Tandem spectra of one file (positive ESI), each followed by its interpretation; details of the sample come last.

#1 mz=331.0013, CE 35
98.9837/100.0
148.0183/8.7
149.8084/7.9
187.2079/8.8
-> Likely inorganic or metal-containing ion. Confidence 0.65. Retention 900 s.

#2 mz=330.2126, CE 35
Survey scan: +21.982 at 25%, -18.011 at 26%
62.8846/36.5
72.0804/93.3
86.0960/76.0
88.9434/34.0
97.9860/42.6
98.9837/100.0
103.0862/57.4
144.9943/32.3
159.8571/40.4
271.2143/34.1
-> The ion is C14H28N5O4+. A better scan would help confirm this. Retention 495 s.

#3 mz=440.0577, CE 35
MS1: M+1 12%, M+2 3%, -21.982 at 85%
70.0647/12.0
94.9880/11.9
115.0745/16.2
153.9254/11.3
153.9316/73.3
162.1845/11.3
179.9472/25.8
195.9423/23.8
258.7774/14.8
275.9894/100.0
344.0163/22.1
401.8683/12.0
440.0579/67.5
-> No confident formula. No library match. Retention 556 s.

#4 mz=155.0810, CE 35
73.0755/100.0 C3H9N2+ loss of C4H2O2
109.0755/74.3 C6H9N2+ loss of CH2O2
143.9944/69.9
-> Likely formula C7H10N2O2 ([M+H]+, ion C7H11N2O2+). Confidence 0.88. The spectrum may be mixed. Retention 404 s.
Structure candidates for C7H10N2O2 [M+H]+, most likely first: 0.16 2-(1H-imidazol-5-yl)propan-2-yl formate, CC(C)(OC=O)c1cnc[nH]1; 0.05 2-(3,5-dimethylpyrazol-1-yl)acetic acid, Cc1cc(C)n(CC(=O)O)n1; 0.79 not listed

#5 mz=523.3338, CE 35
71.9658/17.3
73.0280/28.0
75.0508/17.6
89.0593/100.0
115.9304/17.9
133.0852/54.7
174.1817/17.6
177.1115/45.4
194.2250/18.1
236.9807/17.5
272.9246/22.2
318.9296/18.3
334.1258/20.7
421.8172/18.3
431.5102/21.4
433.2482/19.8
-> No confident formula. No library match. The spectrum may be mixed. Retention 470 s.

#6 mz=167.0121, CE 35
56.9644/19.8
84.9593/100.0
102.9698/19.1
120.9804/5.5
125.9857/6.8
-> Likely calcium adduct ion: CaC5H7N2O2+. Confidence 0.89. The spectrum may be mixed. Retention 608 s.

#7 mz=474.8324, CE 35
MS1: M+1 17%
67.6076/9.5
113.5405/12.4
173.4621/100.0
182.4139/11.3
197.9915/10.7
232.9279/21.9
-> Likely inorganic or metal-containing ion. A better scan would help confirm this. Confidence 0.78. Retention 857 s.

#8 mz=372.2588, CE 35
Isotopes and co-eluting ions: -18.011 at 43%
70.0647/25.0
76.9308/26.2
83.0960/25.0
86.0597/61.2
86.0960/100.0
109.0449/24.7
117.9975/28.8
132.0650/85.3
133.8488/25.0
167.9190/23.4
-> No confident formula. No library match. Retention 577 s.

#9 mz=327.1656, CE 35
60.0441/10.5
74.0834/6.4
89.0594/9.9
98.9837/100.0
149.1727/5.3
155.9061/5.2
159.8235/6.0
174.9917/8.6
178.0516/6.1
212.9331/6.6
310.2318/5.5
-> No confident formula. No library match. The spectrum may be mixed. Retention 334 s.

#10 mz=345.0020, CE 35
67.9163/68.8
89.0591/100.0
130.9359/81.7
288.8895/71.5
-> Likely inorganic or metal-containing ion. Confidence 0.65. Retention 478 s.

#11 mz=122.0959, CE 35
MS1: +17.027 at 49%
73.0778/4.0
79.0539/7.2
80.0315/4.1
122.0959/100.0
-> The ion is C8H12N+. Retention 193 s.

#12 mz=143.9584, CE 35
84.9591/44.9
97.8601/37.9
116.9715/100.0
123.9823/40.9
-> Likely inorganic or metal-containing ion. Confidence 0.65. The spectrum may be mixed. Retention 619 s.

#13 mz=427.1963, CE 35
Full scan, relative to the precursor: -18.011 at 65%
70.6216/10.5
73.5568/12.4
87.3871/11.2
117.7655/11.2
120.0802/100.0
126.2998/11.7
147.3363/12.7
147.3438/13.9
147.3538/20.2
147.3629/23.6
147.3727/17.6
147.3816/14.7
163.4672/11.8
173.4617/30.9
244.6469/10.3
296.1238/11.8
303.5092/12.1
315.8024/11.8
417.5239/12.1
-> Ion formula probably C22H27N4O5+. Much of the strong signal is not assigned to this ion. Retention 494 s.

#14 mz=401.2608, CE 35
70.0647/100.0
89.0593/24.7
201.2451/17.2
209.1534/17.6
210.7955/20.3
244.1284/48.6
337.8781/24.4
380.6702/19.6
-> No confident formula. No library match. Retention 608 s.

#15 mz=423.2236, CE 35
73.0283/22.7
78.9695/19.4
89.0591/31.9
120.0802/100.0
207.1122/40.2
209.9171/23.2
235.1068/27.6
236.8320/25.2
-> Formula candidates: C23H32N2NaO4+ (score 0.10, explains 69%). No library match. The spectrum may be mixed. Retention 502 s.

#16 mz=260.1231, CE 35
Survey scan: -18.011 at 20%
57.9687/19.7
60.0030/19.0
86.0596/100.0 C4H8NO+ loss of C6H10N2O4
138.8595/20.9
156.0997/19.3
-> Ion formula probably C10H18N3O5+. Class: Carboxylic acids and derivatives. Confidence 0.52. Retention 618 s.
Structure candidates for C10H17N3O5 [M+H]+, most likely first: 0.28 Hydroxyprolyl-Glutamine, NC(=O)CCC(NC(=O)C1CC(O)CN1)C(=O)O; 0.72 not listed

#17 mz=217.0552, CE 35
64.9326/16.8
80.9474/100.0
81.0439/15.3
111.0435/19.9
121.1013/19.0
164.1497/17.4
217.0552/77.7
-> No confident formula. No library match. The spectrum may be mixed. Retention 614 s.

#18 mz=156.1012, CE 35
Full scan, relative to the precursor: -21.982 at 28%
51.0678/16.2
57.0332/29.7 C3H5O+ loss of C5H9NO
58.0647/75.2 C3H8N+ loss of C5H6O2
59.9340/16.6
70.0647/42.1 C4H8N+ loss of C4H6O2
70.0886/14.9
72.0803/93.8 C4H10N+ loss of C4H4O2
84.0804/19.4 C5H10N+ loss of C3H4O2
85.0279/96.7 C4H5O2+ loss of C4H9N
111.0911/28.6
156.1012/100.0 C8H14NO2+ (precursor)
-> Ion formula probably C8H14NO2+. Confidence 0.87. Retention 386 s.
Structure candidates, most likely first: 0.08 C=CC(=O)OC[N+](C)(C)C=C as [M]+ (in silico); 0.04 4-hydroxy-1-pyrrolidin-1-ylbut-2-en-1-one, O=C(C=CCO)N1CCCC1 as [M+H]+; 0.88 not listed

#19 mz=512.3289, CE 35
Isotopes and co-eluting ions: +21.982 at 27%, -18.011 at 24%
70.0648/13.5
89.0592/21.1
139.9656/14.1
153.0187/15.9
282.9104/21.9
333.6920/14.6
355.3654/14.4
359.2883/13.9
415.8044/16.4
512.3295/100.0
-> Ion formula probably C38H42N+. Possibly formed in the source. Much of the strong signal is not assigned to this ion. Retention 631 s.

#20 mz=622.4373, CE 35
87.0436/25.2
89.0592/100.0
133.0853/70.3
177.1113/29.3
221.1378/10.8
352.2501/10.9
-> No confident formula. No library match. The spectrum may be mixed. Retention 353 s.

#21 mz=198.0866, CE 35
71.9672/7.9
83.0599/12.0 C4H7N2+ loss of C4H5NO3
91.0538/34.4 C7H7+ loss of CH5N3O3
93.0443/12.8 C5H5N2+ loss of C3H7NO3
110.0708/100.0 C5H8N3+ loss of C3H4O3
130.0319/9.0
170.0918/33.7 C7H12N3O2+ loss of CO
-> Tentatively N-Acetylhistidine, CC(=O)NC(Cc1cnc[nH]1)C(=O)O (C8H11N3O3, [M+H]+). Class: Carboxylic acids and derivatives. Confidence 0.50. Retention 326 s.
Structure candidates for C8H11N3O3 [M+H]+, most likely first: 0.50 N-Acetylhistidine, CC(=O)NC(Cc1cnc[nH]1)C(=O)O; 0.27 methyl (2S)-2-formamido-3-(1H-imidazol-5-yl)propanoate, COC(=O)C(Cc1cnc[nH]1)NC=O; 0.23 not listed

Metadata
Source: Homo sapiens
Mass spectrometer: Obitrap ID-X Tribrid
This injection: decomposition stage: Skeletonised; material: tibial bone; clinical group: deceased body donor; time: 790 days post-mortem; method: HILIC, positive ESI, metabolomics
Study: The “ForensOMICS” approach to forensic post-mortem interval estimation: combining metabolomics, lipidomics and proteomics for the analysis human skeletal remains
